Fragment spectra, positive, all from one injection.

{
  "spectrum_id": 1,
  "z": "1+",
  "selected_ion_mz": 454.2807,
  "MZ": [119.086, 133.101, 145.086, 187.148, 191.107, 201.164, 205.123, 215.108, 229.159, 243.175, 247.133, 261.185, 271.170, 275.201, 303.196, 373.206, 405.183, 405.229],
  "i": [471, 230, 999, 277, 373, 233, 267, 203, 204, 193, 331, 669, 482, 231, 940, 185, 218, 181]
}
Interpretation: Ion formula probably C24H40NO7+. (p = 0.55). Elutes at 610 s.
Peak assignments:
303.196 = C19H27O3+
275.201 = C18H27O2+
261.185 = C17H25O2+
247.133 = C15H19O3+
243.175 = C17H23O+
229.159 = C16H21O+
205.123 = C13H17O2+
201.164 = C15H21+
191.107 = C12H15O2+
187.148 = C14H19+
145.086 = C7H13O3+
133.101 = C10H13+
119.086 = C9H11+

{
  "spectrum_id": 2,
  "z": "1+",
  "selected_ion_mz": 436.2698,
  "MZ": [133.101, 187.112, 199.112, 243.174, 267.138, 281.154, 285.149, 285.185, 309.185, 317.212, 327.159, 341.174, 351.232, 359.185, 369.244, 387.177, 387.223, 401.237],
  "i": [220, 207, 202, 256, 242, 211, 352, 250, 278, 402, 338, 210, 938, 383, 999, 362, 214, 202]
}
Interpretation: Ion formula probably C24H38NO6+. (p = 0.81). Elutes at 599 s.
Peak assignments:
359.185 = C21H27O5+ (loss of C3H11NO)
341.174 = C21H25O4+ (loss of C3H13NO2)
317.212 = C20H29O3+
309.185 = C21H25O2+
285.185 = C19H25O2+
243.174 = C17H23O+
199.112 = C14H15O+
187.112 = C13H15O+
133.101 = C10H13+

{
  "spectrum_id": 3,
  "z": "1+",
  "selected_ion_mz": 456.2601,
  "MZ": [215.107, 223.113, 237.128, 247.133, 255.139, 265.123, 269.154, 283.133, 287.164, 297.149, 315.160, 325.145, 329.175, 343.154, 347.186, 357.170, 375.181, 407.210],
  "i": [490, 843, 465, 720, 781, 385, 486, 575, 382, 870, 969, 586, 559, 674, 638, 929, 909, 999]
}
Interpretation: Likely formula C23H34O8 ([M+NH4]+, ion C23H38NO8+). (p = 0.99). Elutes at 595 s.
Peak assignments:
375.181 = C21H27O6+ (loss of C2H11NO2)
357.170 = C21H25O5+ (loss of C2H13NO3)
347.186 = C20H27O5+
343.154 = C20H23O5+
329.175 = C20H25O4+
325.145 = C20H21O4+
247.133 = C15H19O3+
237.128 = C17H17O+
223.113 = C16H15O+
215.107 = C14H15O2+

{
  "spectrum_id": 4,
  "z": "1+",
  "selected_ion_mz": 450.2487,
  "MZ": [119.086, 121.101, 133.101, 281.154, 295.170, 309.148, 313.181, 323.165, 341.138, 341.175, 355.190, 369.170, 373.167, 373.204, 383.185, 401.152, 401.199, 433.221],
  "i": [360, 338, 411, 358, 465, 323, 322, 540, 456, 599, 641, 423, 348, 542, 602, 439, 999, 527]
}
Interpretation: Likely formula C24H32O7 ([M+NH4]+, ion C24H36NO7+). (p = 0.96). Elutes at 590 s.
Peak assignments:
433.221 = C24H33O7+ (loss of NH3)
383.185 = C23H27O5+ (loss of CH9NO2)
369.170 = C22H25O5+ (loss of C2H11NO2)
355.190 = C22H27O4+ (loss of C2H9NO3)
341.175 = C21H25O4+
323.165 = C21H23O3+
313.181 = C20H25O3+
133.101 = C10H13+
121.101 = C9H13+
119.086 = C9H11+

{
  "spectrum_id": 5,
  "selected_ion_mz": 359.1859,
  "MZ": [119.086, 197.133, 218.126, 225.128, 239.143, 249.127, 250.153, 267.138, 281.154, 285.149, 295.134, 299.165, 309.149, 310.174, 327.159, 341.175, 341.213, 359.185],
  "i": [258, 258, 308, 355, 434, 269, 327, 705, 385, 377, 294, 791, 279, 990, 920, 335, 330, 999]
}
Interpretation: Composition C21H27O5+; not identified further. (p = 1.00). Elutes at 598 s.
Peak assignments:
359.185 = C21H27O5+ precursor
341.175 = C21H25O4+ (loss of H2O)
327.159 = C20H23O4+ (loss of CH4O)
309.149 = C20H21O3+ (loss of CH6O2)
299.165 = C19H23O3+ (loss of C2H4O2)
295.134 = C19H19O3+ (loss of C2H8O2)
285.149 = C18H21O3+ (loss of C3H6O2)
281.154 = C19H21O2+ (loss of C2H6O3)
267.138 = C18H19O2+ (loss of C3H8O3)
249.127 = C18H17O+
239.143 = C17H19O+
225.128 = C16H17O+
197.133 = C15H17+
119.086 = C9H11+

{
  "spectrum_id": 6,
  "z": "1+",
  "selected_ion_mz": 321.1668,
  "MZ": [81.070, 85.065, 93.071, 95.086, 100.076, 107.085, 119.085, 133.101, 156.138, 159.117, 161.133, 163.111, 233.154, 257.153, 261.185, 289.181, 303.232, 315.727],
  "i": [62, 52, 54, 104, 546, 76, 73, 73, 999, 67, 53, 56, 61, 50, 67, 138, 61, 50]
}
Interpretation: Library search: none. Candidate ion formulas, none certain: C14H29N2O2S2+ 0.12. Small ions: 161.133 C12H17+, 159.117 C12H15+, 156.138 C9H18NO+, 133.101 C10H13+, 119.085 C9H11+, 107.085 C8H11+, 100.076 C5H10NO+, 95.086 C7H11+, 85.065 C5H9O+, 81.070 C6H9+. Elutes at 630 s.

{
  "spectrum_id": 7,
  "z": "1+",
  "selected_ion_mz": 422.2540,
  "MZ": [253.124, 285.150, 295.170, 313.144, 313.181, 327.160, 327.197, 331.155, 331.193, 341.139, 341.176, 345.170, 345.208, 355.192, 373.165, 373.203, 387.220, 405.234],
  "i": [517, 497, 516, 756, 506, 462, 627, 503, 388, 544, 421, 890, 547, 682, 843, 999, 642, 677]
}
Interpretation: Composition C23H36NO6+; not identified further. Elutes at 591 s.

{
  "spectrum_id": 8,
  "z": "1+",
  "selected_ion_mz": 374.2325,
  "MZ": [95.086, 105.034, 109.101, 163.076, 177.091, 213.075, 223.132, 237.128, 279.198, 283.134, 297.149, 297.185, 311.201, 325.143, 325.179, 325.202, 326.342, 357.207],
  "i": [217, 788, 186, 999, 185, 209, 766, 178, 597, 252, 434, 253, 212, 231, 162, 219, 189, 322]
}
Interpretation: Ion formula probably C22H32NO4+. (p = 0.84). Elutes at 613 s.
Peak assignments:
357.207 = C22H29O4+ (loss of NH3)
311.201 = C21H27O2+ (loss of CH5NO2)
297.185 = C20H25O2+ (loss of C2H7NO2)
297.149 = C19H21O3+ (loss of C3H11NO)
279.198 = C20H25N+•
177.091 = C11H13O2+
163.076 = C10H11O2+
109.101 = C8H13+
105.034 = C7H5O+
95.086 = C7H11+

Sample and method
Source given for the study: Ocean Environmental Samples
Instrument: Q Exactive
Method: Q Exactive
Data set: 220420 EcoHABMBARI0421 EnvMetabOrbi
Accession: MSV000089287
